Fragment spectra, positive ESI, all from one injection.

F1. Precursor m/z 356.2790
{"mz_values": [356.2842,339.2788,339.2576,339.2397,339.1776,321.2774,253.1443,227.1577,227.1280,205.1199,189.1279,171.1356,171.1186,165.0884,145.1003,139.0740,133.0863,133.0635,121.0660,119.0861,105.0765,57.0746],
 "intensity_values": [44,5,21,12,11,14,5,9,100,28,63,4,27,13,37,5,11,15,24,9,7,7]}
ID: Ion formula probably C20H38NO4+. A better scan would help confirm this. Estimated probability 0.79. It comes off at 1.3 min.
Peak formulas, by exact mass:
  m/z 356.2842 C20H38NO4+ (precursor)
  m/z 227.1280 C12H19O4+ (loss of C8H19N)
  m/z 189.1279 C13H17O+ (loss of C7H21NO3)
  m/z 121.0660 C8H9O+
  m/z 119.0861 C9H11+

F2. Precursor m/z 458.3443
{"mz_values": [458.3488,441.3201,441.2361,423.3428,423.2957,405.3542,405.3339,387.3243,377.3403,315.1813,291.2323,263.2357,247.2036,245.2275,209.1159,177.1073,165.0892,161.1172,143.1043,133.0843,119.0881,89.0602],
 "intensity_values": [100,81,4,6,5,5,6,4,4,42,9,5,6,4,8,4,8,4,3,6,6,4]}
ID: Ion formula probably C25H48NO6+. A better scan would help confirm this. Estimated probability 0.60. It comes off at 1.5 min.
Ranked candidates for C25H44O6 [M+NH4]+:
  0.27 CCCCCCC(C)(C)c1ccc(OCCOCCOCCOCCOCCO)cc1
  0.03 CCCCCCCCCc1ccc(OCCOCCOCCOCCOCCO)cc1
  0.70 not listed
Peak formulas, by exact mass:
  m/z 458.3488 C25H48NO6+ (precursor)
  m/z 441.3201 C25H45O6+ (loss of NH3)
  m/z 315.1813 C16H27O6+ (loss of C9H21N)
  m/z 263.2357 C18H31O+ (loss of C7H17NO5)
  m/z 245.2275 C18H29+
  m/z 161.1172 C8H17O3+

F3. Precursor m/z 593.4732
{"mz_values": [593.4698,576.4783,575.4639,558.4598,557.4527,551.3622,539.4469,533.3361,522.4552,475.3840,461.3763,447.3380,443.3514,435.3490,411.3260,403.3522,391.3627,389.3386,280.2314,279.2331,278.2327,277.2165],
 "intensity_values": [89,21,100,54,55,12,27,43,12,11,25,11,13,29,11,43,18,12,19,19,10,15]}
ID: Losses from the precursor: H2O to 575.4639, 2 H2O to 557.4527. It comes off at 1.9 min.

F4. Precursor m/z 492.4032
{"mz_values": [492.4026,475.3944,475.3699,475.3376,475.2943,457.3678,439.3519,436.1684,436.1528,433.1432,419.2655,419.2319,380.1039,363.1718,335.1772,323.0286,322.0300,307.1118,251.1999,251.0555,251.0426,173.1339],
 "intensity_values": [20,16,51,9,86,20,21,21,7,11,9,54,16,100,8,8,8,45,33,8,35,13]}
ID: Losses from the precursor: H2O + NH3 to 457.3678. By mass alone: 173.1339 C13H17+. It comes off at 2.1 min.

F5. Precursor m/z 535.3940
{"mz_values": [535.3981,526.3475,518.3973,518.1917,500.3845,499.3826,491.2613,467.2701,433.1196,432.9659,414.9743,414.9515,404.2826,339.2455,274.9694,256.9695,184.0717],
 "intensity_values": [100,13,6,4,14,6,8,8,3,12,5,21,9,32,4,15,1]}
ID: Ion formula probably C30H56NaO6+. This ion alone may not settle the call. It comes off at 1.3 min.

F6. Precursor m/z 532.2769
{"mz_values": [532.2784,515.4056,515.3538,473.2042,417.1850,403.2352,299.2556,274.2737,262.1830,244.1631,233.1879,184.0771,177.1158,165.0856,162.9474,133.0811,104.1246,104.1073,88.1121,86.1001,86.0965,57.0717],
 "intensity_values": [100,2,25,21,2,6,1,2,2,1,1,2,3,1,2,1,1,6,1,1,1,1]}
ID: Losses from the precursor: C3H9N to 473.2042, C5H7NO3 to 403.2352. By mass alone: 104.1073 C5H14NO+. Commonly read as 104.1073 (choline), though other structures fit. It comes off at 1.2 min.

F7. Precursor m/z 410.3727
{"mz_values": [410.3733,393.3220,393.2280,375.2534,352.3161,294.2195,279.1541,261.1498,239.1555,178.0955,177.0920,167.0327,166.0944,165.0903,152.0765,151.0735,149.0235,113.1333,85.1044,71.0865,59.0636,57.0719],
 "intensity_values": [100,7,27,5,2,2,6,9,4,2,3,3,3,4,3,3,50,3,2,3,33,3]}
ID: By mass alone: 113.1333 C8H17+, 71.0865 C5H11+. It comes off at 2.1 min.

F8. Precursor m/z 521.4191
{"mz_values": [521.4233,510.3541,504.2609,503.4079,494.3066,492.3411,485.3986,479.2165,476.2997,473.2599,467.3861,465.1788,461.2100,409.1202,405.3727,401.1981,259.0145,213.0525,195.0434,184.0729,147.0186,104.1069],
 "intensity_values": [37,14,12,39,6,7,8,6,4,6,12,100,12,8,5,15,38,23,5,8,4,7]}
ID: Ion formula probably C32H57O5+. It comes off at 2.0 min.

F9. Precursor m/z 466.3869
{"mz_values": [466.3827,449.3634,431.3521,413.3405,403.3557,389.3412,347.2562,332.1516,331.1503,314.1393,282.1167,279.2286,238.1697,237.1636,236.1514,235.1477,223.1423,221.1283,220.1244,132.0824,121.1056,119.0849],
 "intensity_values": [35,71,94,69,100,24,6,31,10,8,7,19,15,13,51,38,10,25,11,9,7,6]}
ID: Ion formula probably C28H52NO4+. Estimated probability 0.76. It comes off at 1.9 min.
Ranked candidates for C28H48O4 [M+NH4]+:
  0.21 CC(C)CCCC(C)C1CCC2C(CC(=O)O)C(C3(C)CCC(O)CC3=O)CCC2(C)C1
  0.03 CC=CCC1C(CC)C=CC(CCCCCCCC(=O)O)C1CCCCCCCC(=O)O
  0.76 not listed
Peak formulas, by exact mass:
  m/z 449.3634 C28H49O4+ (loss of NH3)
  m/z 431.3521 C28H47O3+ (loss of H2O + NH3)
  m/z 413.3405 C28H45O2+ (loss of 2 H2O + NH3)
  m/z 403.3557 C27H47O2+ (loss of CH5NO2)
  m/z 389.3412 C26H45O2+ (loss of C2H7NO2)
  m/z 237.1636 C18H21+
  m/z 235.1477 C18H19+
  m/z 119.0849 C9H11+

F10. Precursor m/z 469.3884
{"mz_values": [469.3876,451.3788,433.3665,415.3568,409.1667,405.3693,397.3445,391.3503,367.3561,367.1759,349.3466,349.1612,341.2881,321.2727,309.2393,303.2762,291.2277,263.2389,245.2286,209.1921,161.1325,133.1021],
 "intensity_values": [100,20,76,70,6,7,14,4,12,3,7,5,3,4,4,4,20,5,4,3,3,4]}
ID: Ion C28H53O5+, likely [M+H]+ of C28H52O5; structure open. Estimated probability 0.86. It comes off at 1.5 min.
Peak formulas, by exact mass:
  m/z 469.3876 C28H53O5+ (precursor)
  m/z 451.3788 C28H51O4+ (loss of H2O)
  m/z 433.3665 C28H49O3+ (loss of 2 H2O)
  m/z 415.3568 C28H47O2+ (loss of 3 H2O)
  m/z 367.3561 C24H47O2+ (loss of C4H6O3)
  m/z 349.3466 C24H45O+ (loss of C4H8O4)
  m/z 263.2389 C18H31O+
  m/z 161.1325 C12H17+
  m/z 133.1021 C10H13+

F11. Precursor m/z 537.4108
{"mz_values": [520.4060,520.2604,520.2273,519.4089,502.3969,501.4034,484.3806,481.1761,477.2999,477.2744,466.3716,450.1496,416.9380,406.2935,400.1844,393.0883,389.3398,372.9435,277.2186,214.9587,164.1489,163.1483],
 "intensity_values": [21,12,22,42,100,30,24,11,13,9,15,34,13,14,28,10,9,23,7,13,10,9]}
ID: By mass alone: 163.1483 C12H19+. It comes off at 1.1 min.

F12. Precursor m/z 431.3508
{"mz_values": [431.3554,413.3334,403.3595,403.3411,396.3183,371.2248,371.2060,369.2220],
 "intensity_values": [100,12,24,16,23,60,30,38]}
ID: Ion formula probably C28H47O3+. Possibly formed in the source. It comes off at 2.0 min.

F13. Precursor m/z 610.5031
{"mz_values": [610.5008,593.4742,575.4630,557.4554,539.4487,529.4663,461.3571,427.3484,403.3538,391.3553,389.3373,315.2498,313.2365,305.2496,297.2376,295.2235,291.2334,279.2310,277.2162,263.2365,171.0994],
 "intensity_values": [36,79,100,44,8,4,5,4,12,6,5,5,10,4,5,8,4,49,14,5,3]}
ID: Ion formula probably C36H68NO6+. This ion alone may not settle the call. It comes off at 2.2 min.

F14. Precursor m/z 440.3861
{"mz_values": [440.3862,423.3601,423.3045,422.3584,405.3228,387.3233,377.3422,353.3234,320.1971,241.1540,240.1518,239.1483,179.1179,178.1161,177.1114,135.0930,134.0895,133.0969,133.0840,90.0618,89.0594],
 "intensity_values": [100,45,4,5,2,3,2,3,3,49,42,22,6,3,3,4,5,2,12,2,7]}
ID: Losses from the precursor: NH3 to 423.3601. By mass alone: 89.0594 C4H9O2+. It comes off at 2.1 min.

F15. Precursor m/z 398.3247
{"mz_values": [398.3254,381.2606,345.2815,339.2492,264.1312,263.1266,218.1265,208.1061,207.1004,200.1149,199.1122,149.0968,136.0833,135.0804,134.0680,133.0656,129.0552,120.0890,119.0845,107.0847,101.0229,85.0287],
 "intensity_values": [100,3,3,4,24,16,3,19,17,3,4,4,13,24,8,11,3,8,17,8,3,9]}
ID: Ion formula probably C23H44NO4+. It comes off at 1.1 min.

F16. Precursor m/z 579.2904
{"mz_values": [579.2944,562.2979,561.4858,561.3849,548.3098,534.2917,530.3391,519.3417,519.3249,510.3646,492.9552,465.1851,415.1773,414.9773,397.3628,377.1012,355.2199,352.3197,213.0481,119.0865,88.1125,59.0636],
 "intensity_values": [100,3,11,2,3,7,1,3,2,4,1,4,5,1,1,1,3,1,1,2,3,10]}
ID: By mass alone: 119.0865 C9H11+, 88.1125 C5H14N+. It comes off at 2.1 min.

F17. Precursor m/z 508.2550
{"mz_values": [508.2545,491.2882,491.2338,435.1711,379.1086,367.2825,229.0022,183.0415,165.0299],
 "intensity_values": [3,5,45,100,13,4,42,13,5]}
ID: Ion formula probably C23H44NO7P2+. Estimated probability 0.57. It comes off at 1.9 min.
Peak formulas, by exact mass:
  m/z 508.2545 C23H44NO7P2+ (precursor)
  m/z 491.2338 C23H41O7P2+ (loss of NH3)
  m/z 435.1711 C19H33O7P2+ (loss of C4H11N)
  m/z 379.1086 C15H25O7P2+ (loss of C8H19N)
  m/z 229.0022 C5H11O6P2+

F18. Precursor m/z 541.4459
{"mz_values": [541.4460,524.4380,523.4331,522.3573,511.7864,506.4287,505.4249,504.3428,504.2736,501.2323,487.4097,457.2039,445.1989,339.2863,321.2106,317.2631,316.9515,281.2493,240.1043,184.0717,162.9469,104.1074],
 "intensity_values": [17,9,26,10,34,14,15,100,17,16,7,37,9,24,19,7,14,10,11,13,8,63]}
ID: Ion formula probably C32H61O6+. This ion alone may not settle the call. It comes off at 1.8 min.

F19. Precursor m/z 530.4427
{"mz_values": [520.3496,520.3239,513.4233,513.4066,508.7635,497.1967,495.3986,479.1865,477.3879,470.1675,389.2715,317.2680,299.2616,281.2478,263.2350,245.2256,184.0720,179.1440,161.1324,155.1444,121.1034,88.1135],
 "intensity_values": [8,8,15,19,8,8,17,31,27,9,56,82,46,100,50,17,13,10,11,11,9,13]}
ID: Ion formula probably C30H60NO6+. A better scan would help confirm this. It comes off at 1.3 min.

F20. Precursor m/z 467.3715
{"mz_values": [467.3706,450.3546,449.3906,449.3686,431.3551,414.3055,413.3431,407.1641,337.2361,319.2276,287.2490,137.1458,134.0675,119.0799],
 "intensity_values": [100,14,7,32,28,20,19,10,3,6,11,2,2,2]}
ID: Ion formula probably C28H51O5+. A better scan would help confirm this. It comes off at 1.2 min.

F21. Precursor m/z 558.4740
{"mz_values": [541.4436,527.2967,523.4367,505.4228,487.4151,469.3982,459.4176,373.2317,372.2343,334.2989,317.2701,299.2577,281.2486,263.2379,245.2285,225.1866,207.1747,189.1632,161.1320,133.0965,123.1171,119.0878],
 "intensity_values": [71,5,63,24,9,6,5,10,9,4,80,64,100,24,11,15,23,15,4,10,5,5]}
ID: Ion formula probably C32H64NO6+. Estimated probability 0.89. It comes off at 1.7 min.
Peak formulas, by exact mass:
  m/z 541.4436 C32H61O6+ (loss of NH3)
  m/z 523.4367 C32H59O5+ (loss of H2O + NH3)
  m/z 505.4228 C32H57O4+ (loss of 2 H2O + NH3)
  m/z 487.4151 C32H55O3+ (loss of H9NO3)
  m/z 459.4176 C31H55O2+ (loss of CH9NO4)
  m/z 317.2701 C18H37O4+
  m/z 299.2577 C18H35O3+
  m/z 281.2486 C18H33O2+
  m/z 263.2379 C18H31O+
  m/z 245.2285 C18H29+
  m/z 225.1866 C14H25O2+
  m/z 207.1747 C14H23O+
  m/z 189.1632 C14H21+
  m/z 123.1171 C9H15+

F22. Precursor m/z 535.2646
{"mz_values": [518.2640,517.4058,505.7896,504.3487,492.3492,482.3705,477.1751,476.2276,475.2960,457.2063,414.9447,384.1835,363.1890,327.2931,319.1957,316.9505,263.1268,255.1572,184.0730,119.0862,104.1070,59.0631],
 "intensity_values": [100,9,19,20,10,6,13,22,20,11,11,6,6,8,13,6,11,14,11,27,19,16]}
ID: Ion formula probably C30H40NaO7+. It comes off at 1.9 min.

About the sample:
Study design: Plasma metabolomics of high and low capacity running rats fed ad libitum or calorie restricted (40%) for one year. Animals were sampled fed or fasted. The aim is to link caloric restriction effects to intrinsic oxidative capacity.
This injection: method: reversed phase LC-QTOF; run type: pooled QC
Title: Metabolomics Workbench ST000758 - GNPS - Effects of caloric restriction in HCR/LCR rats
Tags: Metabolomics Workbench, ST000758, MS analysis
Accession: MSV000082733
